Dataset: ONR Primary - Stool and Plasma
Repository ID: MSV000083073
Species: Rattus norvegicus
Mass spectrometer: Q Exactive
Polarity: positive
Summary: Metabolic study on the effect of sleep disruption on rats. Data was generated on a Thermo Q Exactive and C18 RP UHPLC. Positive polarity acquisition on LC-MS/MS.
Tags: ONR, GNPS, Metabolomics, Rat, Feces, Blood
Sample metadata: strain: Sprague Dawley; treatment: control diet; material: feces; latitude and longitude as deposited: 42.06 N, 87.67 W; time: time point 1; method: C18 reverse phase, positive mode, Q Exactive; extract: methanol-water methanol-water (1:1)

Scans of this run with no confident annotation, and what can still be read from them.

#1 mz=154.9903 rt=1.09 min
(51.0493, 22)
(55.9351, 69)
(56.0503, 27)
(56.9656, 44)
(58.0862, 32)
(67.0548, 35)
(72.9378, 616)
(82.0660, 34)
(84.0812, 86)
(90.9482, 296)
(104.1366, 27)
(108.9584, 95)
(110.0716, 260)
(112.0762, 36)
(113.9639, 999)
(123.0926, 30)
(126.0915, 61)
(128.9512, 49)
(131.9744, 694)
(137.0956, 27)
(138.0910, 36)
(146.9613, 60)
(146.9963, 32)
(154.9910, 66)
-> Likely inorganic or metal-containing ion. Confidence 0.80.

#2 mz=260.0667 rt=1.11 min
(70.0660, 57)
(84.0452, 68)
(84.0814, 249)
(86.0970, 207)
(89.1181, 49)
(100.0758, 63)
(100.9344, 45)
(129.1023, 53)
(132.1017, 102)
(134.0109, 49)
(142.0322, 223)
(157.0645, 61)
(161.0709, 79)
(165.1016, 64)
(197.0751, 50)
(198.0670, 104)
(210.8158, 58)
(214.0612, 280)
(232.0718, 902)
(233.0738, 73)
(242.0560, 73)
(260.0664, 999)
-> Candidate ion formulas, none certain: C12H10N3O4+ (57% of fragment height). The first would be C12H9N3O4 as [M+H]+. Under C12H10N3O4+: assigned ions: 242.0560 C12H8N3O3+, 232.0718 C11H10N3O3+, 214.0612 C11H8N3O2+, 198.0670 C11H8N3O+, 161.0709 C9H9N2O+, 157.0645 C11H9O+, 84.0452 C4H6NO+. Losses from the precursor: CO to 232.0718, CH2O2 to 214.0612.

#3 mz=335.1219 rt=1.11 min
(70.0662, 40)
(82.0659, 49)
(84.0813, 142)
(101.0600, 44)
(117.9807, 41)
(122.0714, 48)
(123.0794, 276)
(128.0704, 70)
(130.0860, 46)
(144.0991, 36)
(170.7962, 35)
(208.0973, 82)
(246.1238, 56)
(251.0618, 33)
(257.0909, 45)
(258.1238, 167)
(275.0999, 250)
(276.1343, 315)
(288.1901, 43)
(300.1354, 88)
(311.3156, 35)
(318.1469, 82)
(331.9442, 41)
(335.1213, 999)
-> By mass alone: 122.0714 C6H8N3+, 101.0600 C5H9O2+, 84.0813 C5H10N+, 82.0659 C5H8N+.

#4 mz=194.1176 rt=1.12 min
(52.8929, 16)
(58.0659, 183) = C3H8N+
(76.9373, 21)
(76.9646, 21)
(84.0812, 41) = C5H10N+
(105.0703, 59) = C8H9+ (loss of C3H7NO2)
(107.0497, 39) = C7H7O+ (loss of C4H9NO)
(135.0442, 517) = C8H7O2+ (loss of C3H9N)
(149.0598, 25) = C9H9O2+ (loss of C2H7N)
(150.9092, 19)
(170.9127, 29)
(176.0708, 25)
(188.9241, 52)
(194.1175, 999) = C11H16NO2+ (precursor)
-> Tentatively (4-carboxyphenyl)methyl-trimethylazanium, C[N+](C)(C)Cc1ccc(C(=O)O)cc1 (C11H16NO2, [M]+). Confidence 0.55.
Structure candidates for C11H16NO2 [M]+, most likely first: (4-carboxyphenyl)methyl-trimethylazanium, C[N+](C)(C)Cc1ccc(C(=O)O)cc1, p=0.55; (3-carboxyphenyl)methyl-trimethylazanium, C[N+](C)(C)Cc1cccc(C(=O)O)c1, p=0.06; not listed, p=0.39

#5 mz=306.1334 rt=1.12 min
(55.0551, 133) = C4H7+
(59.0781, 41)
(70.0657, 120) = C4H8N+
(72.0818, 46) = C4H10N+
(83.0497, 98) = C5H7O+
(84.0814, 192) = C5H10N+
(86.0973, 79) = C5H12N+
(95.0609, 176)
(100.0761, 374) = C5H10NO+
(101.0601, 208) = C5H9O2+
(116.0710, 78) = C5H10NO2+
(130.0874, 50) = C6H12NO2+
(132.0819, 42) = C9H10N+
(146.0812, 298) = C6H12NO3+
(185.8036, 48)
(188.0703, 500) = C11H10NO2+
(206.0806, 214) = C11H12NO3+
(236.9511, 48)
(246.0729, 54)
(259.1651, 107)
(270.0894, 59) = C16H14O4+•
(306.1340, 999) = C16H20NO5+ (precursor)
-> Tentative composition C16H20NO5+. Confidence 0.70.

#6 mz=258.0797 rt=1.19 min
(56.0503, 50) = C3H6N+
(61.0114, 83) = C2H5S+
(70.0657, 51) = C4H8N+
(84.0814, 191) = C5H10N+
(104.0533, 61) = C4H10NS+
(114.0379, 47) = C5H8NS+
(115.9764, 44)
(126.0550, 197) = C6H8NO2+
(130.0866, 51) = C6H12NO2+
(133.0319, 208) = C5H9O2S+
(140.0681, 382)
(142.0321, 452) = C6H8NOS+
(164.0706, 607) = C9H10NO2+ (loss of C2H6O2S)
(165.0754, 52)
(165.1014, 54)
(170.0268, 66) = C7H8NO2S+ (loss of C4H8O2)
(212.0735, 148) = C10H14NO2S+ (loss of CH2O2)
(213.9775, 41)
(241.0644, 112)
(258.0792, 999) = C11H16NO4S+ (precursor)
-> Likely formula C11H15NO4S ([M+H]+, ion C11H16NO4S+). A better scan would help confirm this. Confidence 0.83.

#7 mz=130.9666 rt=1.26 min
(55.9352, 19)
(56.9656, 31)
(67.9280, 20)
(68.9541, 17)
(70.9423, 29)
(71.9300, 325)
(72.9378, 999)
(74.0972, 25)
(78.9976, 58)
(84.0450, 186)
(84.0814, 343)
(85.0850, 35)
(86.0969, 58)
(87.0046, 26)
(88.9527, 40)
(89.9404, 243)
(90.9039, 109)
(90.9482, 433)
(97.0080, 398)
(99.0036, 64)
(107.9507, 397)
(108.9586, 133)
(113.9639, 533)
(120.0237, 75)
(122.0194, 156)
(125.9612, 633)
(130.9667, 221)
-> Likely inorganic or metal-containing ion. Confidence 0.80.

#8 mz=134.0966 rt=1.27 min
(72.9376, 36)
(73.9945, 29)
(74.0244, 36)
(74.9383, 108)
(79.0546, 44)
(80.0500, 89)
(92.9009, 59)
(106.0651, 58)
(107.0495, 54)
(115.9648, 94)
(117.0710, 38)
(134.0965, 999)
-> Tentative composition C9H12N+. The call may need more than this one scan.

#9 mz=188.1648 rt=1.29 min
(55.0549, 71) = C4H7+
(83.0498, 83) = C5H7O+
(84.0813, 145) = C5H10N+
(88.1127, 159) = C5H14N+
(100.0762, 322) = C5H10NO+ (loss of C5H12O)
(101.0600, 455) = C5H9O2+ (loss of C5H13N)
(102.9260, 48)
(117.0708, 58)
(118.0653, 93)
(119.9363, 49)
(126.0908, 49) = C7H12NO+ (loss of C3H10O)
(144.0806, 101)
(146.0599, 591)
(170.0594, 66)
(170.1550, 60) = C10H20NO+ (loss of H2O)
(188.1644, 999) = C10H22NO2+ (precursor)
-> Likely formula C10H21NO2 ([M+H]+, ion C10H22NO2+). Confidence 0.92.
Structure candidates for C10H21NO2 [M+H]+, most likely first: 4-(pentan-2-ylamino)pentanoic acid, CCCC(C)NC(C)CCC(=O)O, p=0.04; 5-(3-methylbutylamino)pentanoic acid, CC(C)CCNCCCCC(=O)O, p=0.04; 5-(pentylamino)pentanoic acid, CCCCCNCCCCC(=O)O, p=0.03; not listed, p=0.89

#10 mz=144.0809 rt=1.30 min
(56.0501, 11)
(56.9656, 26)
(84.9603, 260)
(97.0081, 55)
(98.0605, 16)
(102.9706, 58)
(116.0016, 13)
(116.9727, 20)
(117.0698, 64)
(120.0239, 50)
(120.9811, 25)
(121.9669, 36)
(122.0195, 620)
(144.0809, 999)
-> Tentative composition C10H10N+. Possibly formed in the source.

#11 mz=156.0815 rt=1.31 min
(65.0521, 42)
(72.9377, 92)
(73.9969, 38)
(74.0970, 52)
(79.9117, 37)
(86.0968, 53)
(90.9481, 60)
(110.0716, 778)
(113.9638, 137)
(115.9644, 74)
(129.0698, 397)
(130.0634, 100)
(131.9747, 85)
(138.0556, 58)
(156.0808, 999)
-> Tentative composition C11H10N+.

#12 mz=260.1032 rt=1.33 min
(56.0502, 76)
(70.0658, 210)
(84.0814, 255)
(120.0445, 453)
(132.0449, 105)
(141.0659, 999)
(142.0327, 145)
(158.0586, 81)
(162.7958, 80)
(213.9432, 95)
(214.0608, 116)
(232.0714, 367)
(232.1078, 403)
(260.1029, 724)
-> Candidate ion formulas, none certain: C13H14N3O3+ (79% of fragment height). The first would be C13H13N3O3 as [M+H]+. Under C13H14N3O3+: fragment formulas: 232.1078 C12H14N3O2+, 232.0714 C11H10N3O3+, 214.0608 C11H8N3O2+, 141.0659 C6H9N2O2+, 132.0449 C8H6NO+, 120.0445 C7H6NO+, 84.0814 C5H10N+, 70.0658 C4H8N+, 56.0502 C3H6N+. Losses from the precursor: CO to 232.1078, C2H4 to 232.0714, C2H6O to 214.0608.

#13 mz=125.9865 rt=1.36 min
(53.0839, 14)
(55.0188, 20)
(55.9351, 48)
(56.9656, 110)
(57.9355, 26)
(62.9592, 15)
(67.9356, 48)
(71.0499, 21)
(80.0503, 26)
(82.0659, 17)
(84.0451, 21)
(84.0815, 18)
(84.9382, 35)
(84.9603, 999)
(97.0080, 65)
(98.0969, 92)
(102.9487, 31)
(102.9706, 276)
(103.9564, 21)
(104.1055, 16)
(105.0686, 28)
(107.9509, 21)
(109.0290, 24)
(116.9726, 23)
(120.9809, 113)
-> Probably not a sample metabolite as such: calcium adduct ion, CaC3H4NO2+. Confidence 0.65.

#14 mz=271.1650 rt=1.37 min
(68.0517, 45)
(70.0658, 88) = C4H8N+
(84.0815, 146) = C5H10N+
(136.0757, 113) = C8H10NO+
(154.0869, 58) = C8H12NO2+
(165.0678, 53)
(224.1053, 73) = C12H16O4+•
(271.1655, 999) = C13H23N2O4+ (precursor)
-> Tentative composition C13H23N2O4+. A better scan would help confirm this. Confidence 0.72.

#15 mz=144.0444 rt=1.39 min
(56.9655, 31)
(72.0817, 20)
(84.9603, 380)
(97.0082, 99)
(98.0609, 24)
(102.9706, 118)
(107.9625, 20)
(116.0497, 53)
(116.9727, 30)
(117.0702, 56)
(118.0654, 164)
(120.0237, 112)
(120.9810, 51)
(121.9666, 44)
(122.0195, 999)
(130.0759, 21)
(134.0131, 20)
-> Tentative composition C9H6NO+. A better scan would help confirm this. Some main peaks are unassigned, so the spectrum may be mixed.

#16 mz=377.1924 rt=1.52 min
(63.0138, 63)
(74.0607, 667) = C3H8NO+
(84.0810, 92) = C5H10N+
(86.0969, 181) = C5H12N+
(99.0446, 103) = C5H7O2+
(117.0548, 363) = C5H9O3+
(130.0499, 149) = C5H8NO3+
(188.0919, 205) = C8H14NO4+
(200.0911, 109)
(218.1022, 999) = C9H16NO5+
(269.3086, 75)
(331.1857, 267) = C15H27N2O6+ (loss of CH2O2)
(359.1819, 91) = C16H27N2O7+ (loss of H2O)
-> Likely formula C16H28N2O8 ([M+H]+, ion C16H29N2O8+). Confidence 0.78.
